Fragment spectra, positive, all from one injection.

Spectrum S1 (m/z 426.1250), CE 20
mz=133.0608 int=16 / mz=136.0620 int=677 "C5H6N5+" / mz=148.0603 int=48 "C5H10NO4+" / mz=232.0831 int=407 "C10H10N5O2+" / mz=244.0927 int=51 "C9H14N3O5+" / mz=245.0959 int=45 / mz=250.0936 int=374 "C10H12N5O3+" / mz=251.1028 int=269 "C12H15N2O4+" / mz=251.9940 int=209 / mz=252.0403 int=206 / mz=270.0052 int=30 / mz=279.0976 int=80 "C13H15N2O5+" / mz=375.0460 int=17 / mz=385.0303 int=16 / mz=426.1255 int=999 "C16H20N5O9+ precursor"
Annotation: Ion formula probably C16H20N5O9+.
Candidates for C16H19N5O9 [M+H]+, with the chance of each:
- Aureonuclemycin, Nc1ncnc2c1ncn2C1OC2CC3OC(C(=O)O)C(O)C(O)C3(O)OC2C1O 7%
- Nc1ncnc2c1ncn2C1OC(COC2OC(C(=O)O)C(O)C(O)C2O)=CC1O (in silico) 3%
- other 90%

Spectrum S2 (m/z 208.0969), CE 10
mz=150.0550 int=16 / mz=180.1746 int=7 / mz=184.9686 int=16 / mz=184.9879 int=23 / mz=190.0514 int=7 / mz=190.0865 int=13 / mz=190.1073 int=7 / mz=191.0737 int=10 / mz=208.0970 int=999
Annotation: C11H14NO3+; most likely C11H13NO3 as [M+H]+. No structure assigned.

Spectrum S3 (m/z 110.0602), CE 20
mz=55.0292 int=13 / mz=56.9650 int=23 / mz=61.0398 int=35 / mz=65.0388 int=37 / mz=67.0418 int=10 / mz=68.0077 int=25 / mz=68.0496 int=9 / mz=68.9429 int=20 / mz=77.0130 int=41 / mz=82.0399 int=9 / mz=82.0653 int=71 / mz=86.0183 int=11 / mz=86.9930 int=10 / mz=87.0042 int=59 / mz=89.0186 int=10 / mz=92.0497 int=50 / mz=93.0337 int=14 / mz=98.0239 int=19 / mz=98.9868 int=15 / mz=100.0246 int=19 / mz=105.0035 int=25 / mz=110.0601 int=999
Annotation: The ion is C6H8NO+.

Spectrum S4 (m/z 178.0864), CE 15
mz=72.9611 int=20 / mz=90.9718 int=23 / mz=91.9781 int=10 / mz=92.9622 int=10 / mz=93.0701 int=11 "C7H9+" / mz=94.0654 int=7 "C6H8N+" / mz=109.9887 int=17 / mz=120.0810 int=15 "C8H10N+" / mz=122.0602 int=11 "C7H8NO+" / mz=122.0967 int=47 "C8H12N+" / mz=132.0810 int=17 "C9H10N+" / mz=134.0603 int=17 "C8H8NO+" / mz=134.9615 int=13 / mz=134.9838 int=12 / mz=138.0552 int=12 "C7H8NO2+" / mz=149.0837 int=27 "C9H11NO+•" / mz=155.0836 int=15 / mz=160.0759 int=32 "C10H10NO+" / mz=166.0864 int=9 / mz=169.0811 int=31 / mz=172.9525 int=10 / mz=178.0864 int=999 "C10H12NO2+ precursor"
Annotation: C10H12NO2+; most likely C10H11NO2 as [M+H]+. No structure assigned.

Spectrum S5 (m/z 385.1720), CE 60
mz=56.9649 int=31 / mz=70.0653 int=999 "C4H8N+" / mz=99.0552 int=35 / mz=114.0660 int=23 / mz=116.0707 int=98 "C5H10NO2+" / mz=127.0500 int=23 / mz=127.0863 int=22 / mz=151.0388 int=24 / mz=179.0601 int=20 / mz=182.0599 int=23 / mz=207.0550 int=34 / mz=223.9980 int=32 / mz=235.0501 int=21 / mz=243.0035 int=31
Annotation: C16H25N4O7+; most likely C16H24N4O7 as [M+H]+. No structure assigned. Class: Polypeptides. A better scan would help confirm this.
Candidates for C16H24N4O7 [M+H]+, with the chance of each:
- NC(CC(=O)O)C(=O)NCC(=O)N1CCCC1C(=O)N1CCCC1C(=O)O (in silico) 17%
- other 83%

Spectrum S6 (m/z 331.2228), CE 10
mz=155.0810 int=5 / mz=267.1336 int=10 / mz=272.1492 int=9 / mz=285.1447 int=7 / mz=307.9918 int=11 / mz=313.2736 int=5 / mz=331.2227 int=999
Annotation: The ion is C16H31N2O5+. A better scan would help confirm this.

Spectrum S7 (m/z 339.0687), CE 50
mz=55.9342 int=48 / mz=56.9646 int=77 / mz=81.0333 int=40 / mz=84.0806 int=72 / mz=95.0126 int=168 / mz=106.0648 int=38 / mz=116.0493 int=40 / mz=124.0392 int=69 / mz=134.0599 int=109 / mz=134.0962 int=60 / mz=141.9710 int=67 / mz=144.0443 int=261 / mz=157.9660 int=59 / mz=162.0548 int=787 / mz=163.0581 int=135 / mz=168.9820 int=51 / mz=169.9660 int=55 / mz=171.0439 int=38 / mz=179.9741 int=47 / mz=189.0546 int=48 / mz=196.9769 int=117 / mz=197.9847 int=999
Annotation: By mass alone: 144.0443 C9H6NO+, 134.0962 C9H12N+, 134.0599 C8H8NO+, 124.0392 C6H6NO2+, 95.0126 C5H3O2+, 84.0806 C5H10N+.

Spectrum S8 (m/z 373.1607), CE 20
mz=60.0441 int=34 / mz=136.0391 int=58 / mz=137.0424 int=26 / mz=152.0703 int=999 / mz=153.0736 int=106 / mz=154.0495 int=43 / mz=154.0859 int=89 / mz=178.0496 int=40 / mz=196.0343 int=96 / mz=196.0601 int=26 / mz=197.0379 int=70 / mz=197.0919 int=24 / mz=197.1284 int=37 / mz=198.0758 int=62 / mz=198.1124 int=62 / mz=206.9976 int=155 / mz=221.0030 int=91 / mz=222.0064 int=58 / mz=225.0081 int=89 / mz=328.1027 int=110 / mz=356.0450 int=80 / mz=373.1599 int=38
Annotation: Mass differences fit C2H7N to 328.1027. By mass alone: 136.0391 C7H6NO2+.

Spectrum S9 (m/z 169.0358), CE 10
mz=125.0713 int=8 / mz=141.0410 int=15 "C4H5N4O2+" / mz=158.9883 int=6 / mz=169.0359 int=999 "C5H5N4O3+ precursor"
Annotation: C5H5N4O3+; most likely C5H4N4O3 as [M+H]+. No structure assigned.
Candidates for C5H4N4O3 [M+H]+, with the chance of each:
- Uric acid, O=c1[nH]c(=O)c2[nH]c(O)nc2[nH]1 32%
- other 68%

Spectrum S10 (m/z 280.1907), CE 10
mz=58.0649 int=106 "C3H8N+" / mz=134.0600 int=8 "C8H8NO+" / mz=149.0232 int=15 "C8H5O3+" / mz=152.0704 int=18 "C8H10NO2+" / mz=208.0055 int=26 / mz=210.1275 int=8 "C15H16N+" / mz=224.0003 int=6 / mz=226.0007 int=23 / mz=235.1076 int=7 / mz=262.0385 int=9 / mz=263.2370 int=7 / mz=280.1907 int=999 "C16H26NO3+ precursor"
Annotation: Tentatively Axomadol, COc1cccc(C2(O)CC(O)CCC2CN(C)C)c1 (C16H25NO3, [M+H]+).

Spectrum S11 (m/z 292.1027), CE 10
mz=77.0054 int=29 / mz=94.0320 int=67 / mz=116.0705 int=999 "C5H10NO2+" / mz=117.0738 int=30 / mz=251.9954 int=20 / mz=274.0922 int=26 / mz=292.1028 int=425 "C11H18NO8+ precursor"
Annotation: Ion formula probably C11H18NO8+.

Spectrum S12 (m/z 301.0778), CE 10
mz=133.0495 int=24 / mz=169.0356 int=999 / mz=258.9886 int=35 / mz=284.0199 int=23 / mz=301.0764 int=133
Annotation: Mass differences fit C5H8O4 to 169.0356. Formula candidates: C10H13N4O7+ (57% of fragment height); C10H21O6S2+ (57% of fragment height).

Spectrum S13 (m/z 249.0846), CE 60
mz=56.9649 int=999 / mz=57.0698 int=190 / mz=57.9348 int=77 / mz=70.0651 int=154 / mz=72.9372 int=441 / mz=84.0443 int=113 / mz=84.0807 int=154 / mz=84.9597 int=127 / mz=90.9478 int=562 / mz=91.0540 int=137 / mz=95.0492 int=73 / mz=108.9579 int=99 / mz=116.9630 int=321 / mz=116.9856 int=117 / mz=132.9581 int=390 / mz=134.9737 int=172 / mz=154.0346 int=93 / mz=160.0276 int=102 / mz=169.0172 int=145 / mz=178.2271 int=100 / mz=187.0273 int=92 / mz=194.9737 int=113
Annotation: By mass alone: 95.0492 C6H7O+, 91.0540 C7H7+, 84.0807 C5H10N+, 84.0443 C4H6NO+, 70.0651 C4H8N+, 57.0698 C4H9+.

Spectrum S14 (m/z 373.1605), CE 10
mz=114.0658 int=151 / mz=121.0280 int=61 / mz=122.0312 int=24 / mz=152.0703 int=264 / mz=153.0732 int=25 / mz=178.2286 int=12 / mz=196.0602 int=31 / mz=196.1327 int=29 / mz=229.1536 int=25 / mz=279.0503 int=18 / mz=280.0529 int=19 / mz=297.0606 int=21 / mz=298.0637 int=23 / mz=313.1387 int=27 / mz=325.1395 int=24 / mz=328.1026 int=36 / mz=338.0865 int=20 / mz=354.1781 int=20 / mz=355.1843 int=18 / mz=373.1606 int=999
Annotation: Mass differences fit C2H7N to 328.1026, C2H4O2 to 313.1387.

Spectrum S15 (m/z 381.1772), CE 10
mz=91.8977 int=18 / mz=130.0497 int=26 "C5H8NO3+" / mz=133.8766 int=16 / mz=147.0765 int=519 "C5H11N2O3+" / mz=152.0151 int=19 / mz=205.0971 int=57 "C11H13N2O2+" / mz=206.0816 int=53 "C11H12NO3+" / mz=234.1094 int=88 "C8H16N3O5+" / mz=234.1213 int=21 / mz=235.1079 int=22 "C12H15N2O3+" / mz=264.7362 int=17 / mz=275.0455 int=20 / mz=297.1453 int=25 "C14H21N2O5+" / mz=306.3406 int=18 / mz=351.0602 int=16 / mz=363.0853 int=18 / mz=363.1657 int=82 / mz=364.1508 int=18 / mz=369.9965 int=19 / mz=381.1771 int=999 "C17H25N4O6+ precursor"
Annotation: Ion formula probably C17H25N4O6+.
Candidates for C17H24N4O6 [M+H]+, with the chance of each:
- Tyr-Ala-Gln, CC(NC(=O)C(N)Cc1ccc(O)cc1)C(=O)NC(CCC(N)=O)C(=O)O 17%
- Ser-Phe-Gln, NC(=O)CCC(NC(=O)C(Cc1ccccc1)NC(=O)C(N)CO)C(=O)O 16%
- Phe-Ser-Gln, NC(=O)CCC(NC(=O)C(CO)NC(=O)C(N)Cc1ccccc1)C(=O)O 9%
- Ala-Tyr-Gln, CC(N)C(=O)NC(Cc1ccc(O)cc1)C(=O)NC(CCC(N)=O)C(=O)O 6%
- other 52%

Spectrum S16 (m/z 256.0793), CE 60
mz=55.0542 int=53 "C4H7+" / mz=56.9650 int=129 / mz=57.0335 int=67 "C3H5O+" / mz=68.0495 int=70 "C4H6N+" / mz=70.0653 int=163 "C4H8N+" / mz=72.9372 int=43 / mz=81.0334 int=59 "C5H5O+" / mz=82.0528 int=133 / mz=83.0604 int=155 / mz=84.0442 int=52 "C4H6NO+" / mz=85.0285 int=999 "C4H5O2+" / mz=90.9476 int=69 / mz=95.0129 int=205 "C5H3O2+" / mz=95.0490 int=42 "C6H7O+" / mz=108.0444 int=48 "C6H6NO+" / mz=111.0554 int=344 / mz=115.9699 int=43 / mz=123.0633 int=57 / mz=131.9742 int=67 / mz=150.0550 int=231 "C8H8NO2+" / mz=151.0585 int=117 / mz=198.1275 int=48
Annotation: C9H15NNaO6+; most likely C9H15NO6 as [M+Na]+. No structure assigned. This ion alone may not settle the call.

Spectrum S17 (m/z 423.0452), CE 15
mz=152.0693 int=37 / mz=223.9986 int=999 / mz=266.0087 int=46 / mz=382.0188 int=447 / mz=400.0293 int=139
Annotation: Formula candidates: C12H15N4O11S+ (88% of fragment height).

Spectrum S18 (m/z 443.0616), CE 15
mz=88.8747 int=48 / mz=146.0602 int=84 / mz=161.8717 int=47 / mz=187.0029 int=188 / mz=205.0134 int=77 / mz=214.9977 int=333 / mz=233.0083 int=574 / mz=247.0240 int=128 "C12H7O6+" / mz=257.0085 int=61 / mz=267.0287 int=84 / mz=267.0849 int=60 / mz=275.0191 int=999 "C13H7O7+" / mz=285.0401 int=224 "C15H9O6+" / mz=293.0294 int=230 "C13H9O8+" / mz=302.1461 int=52 / mz=322.0928 int=273 / mz=323.0086 int=81 / mz=341.0190 int=82 / mz=371.0346 int=65 / mz=383.0313 int=64 / mz=401.0405 int=77 / mz=402.0006 int=244
Annotation: Ion formula probably C21H15O11+.

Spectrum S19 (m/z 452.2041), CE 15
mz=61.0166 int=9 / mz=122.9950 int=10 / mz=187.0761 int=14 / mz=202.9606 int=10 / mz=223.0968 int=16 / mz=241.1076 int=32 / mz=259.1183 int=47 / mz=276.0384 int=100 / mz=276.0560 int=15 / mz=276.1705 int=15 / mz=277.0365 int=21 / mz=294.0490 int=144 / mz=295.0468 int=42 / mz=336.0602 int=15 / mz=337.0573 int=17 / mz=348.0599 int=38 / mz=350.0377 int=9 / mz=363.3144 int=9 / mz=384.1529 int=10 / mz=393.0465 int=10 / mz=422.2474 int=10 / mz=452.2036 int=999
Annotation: Formula candidates: C22H34N3O3S2+ (61% of fragment height).

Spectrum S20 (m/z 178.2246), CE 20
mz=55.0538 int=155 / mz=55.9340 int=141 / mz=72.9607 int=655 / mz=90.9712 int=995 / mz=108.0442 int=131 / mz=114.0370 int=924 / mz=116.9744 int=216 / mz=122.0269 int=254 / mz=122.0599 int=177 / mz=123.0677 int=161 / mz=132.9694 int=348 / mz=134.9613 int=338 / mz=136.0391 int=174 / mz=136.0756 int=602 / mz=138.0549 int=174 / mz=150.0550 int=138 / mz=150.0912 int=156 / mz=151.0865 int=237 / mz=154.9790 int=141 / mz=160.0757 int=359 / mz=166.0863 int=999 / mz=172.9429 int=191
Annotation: No confident match or formula.

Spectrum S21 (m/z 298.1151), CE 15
mz=166.0727 int=999 "C6H8N5O+" / mz=298.1141 int=24 "C11H16N5O5+ precursor"
Annotation: Ion formula probably C11H16N5O5+. A better scan would help confirm this.

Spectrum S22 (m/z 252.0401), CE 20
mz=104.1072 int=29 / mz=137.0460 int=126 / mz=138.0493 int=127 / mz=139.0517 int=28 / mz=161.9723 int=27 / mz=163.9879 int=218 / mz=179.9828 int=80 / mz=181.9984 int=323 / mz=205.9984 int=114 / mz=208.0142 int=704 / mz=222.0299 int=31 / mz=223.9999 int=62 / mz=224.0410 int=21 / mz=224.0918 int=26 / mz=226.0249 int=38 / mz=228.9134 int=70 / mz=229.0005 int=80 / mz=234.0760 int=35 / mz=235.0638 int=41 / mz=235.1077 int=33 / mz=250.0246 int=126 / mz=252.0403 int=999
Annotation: Mass differences fit C2H6O to 205.9984. By mass alone: 137.0460 C5H5N4O+.

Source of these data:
Study organism: Homo sapiens
Dataset: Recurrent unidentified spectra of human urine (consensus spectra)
